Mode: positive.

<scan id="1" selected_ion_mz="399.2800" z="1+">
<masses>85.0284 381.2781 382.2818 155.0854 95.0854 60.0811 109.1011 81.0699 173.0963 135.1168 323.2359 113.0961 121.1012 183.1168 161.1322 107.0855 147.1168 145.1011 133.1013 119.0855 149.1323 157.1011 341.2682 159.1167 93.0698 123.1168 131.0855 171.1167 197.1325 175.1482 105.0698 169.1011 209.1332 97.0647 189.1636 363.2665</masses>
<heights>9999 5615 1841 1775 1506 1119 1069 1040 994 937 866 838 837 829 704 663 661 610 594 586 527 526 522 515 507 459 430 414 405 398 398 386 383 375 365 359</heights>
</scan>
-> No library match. No formula scored well. By mass alone: 161.1322 C12H17+, 159.1167 C12H15+, 157.1011 C12H13+, 155.0854 C12H11+, 149.1323 C11H17+, 147.1168 C11H15+, 145.1011 C11H13+, 135.1168 C10H15+, 133.1013 C10H13+, 121.1012 C9H13+, 119.0855 C9H11+, 109.1011 C8H13+, 107.0855 C8H11+, 95.0854 C7H11+, 93.0698 C7H9+, 85.0284 C4H5O2+, 81.0699 C6H9+, 60.0811 C3H10N+. Eluted at 314 s.

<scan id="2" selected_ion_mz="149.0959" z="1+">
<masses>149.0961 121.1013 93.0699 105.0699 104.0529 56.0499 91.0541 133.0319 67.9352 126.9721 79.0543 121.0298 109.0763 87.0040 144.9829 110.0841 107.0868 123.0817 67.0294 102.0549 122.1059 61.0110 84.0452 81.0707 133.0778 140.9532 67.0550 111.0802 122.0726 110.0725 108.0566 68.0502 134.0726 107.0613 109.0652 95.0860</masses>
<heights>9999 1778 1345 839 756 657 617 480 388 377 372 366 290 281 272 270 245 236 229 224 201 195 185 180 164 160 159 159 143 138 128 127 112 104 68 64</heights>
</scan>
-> Ion formula probably C10H13O+. Possibly formed in the source. Eluted at 322 s.
Fragment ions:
  67.0550 = C5H7+ loss of C5H6O
  79.0543 = C6H7+ loss of C4H6O
  81.0707 = C6H9+ loss of C4H4O
  91.0541 = C7H7+ loss of C3H6O
  93.0699 = C7H9+ loss of C3H4O
  105.0699 = C8H9+ loss of C2H4O
  107.0868 = C8H11+ loss of C2H2O
  111.0802 = C7H11O+ loss of C3H2
  121.1013 = C9H13+ loss of CO
  123.0817 = C8H11O+ loss of C2H2
  149.0961 = C10H13O+ (precursor)

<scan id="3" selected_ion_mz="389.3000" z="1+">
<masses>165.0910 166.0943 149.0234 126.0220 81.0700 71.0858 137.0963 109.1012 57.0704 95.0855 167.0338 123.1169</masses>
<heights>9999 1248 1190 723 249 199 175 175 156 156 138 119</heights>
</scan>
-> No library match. Candidate ion formulas, none certain: C20H41N2O5+ (100% of fragment height). If right, neutral C20H40N2O5, [M+H]+. If C20H41N2O5+: main product ions: 165.0910 C10H13O2+, 149.0234 C8H5O3+. Eluted at 345 s.

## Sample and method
Sample origin: Mus musculus
Acquired on: Q Exactive
Genotype: Ldlr knockout
Material: feces
Method: RPLC positive mode Q Exactive
Time: age 16 weeks
Treatment: intermittent hypoxia and hypercapnia
Health: obstructive sleep apnea model
Medium: high-fat diet
Study: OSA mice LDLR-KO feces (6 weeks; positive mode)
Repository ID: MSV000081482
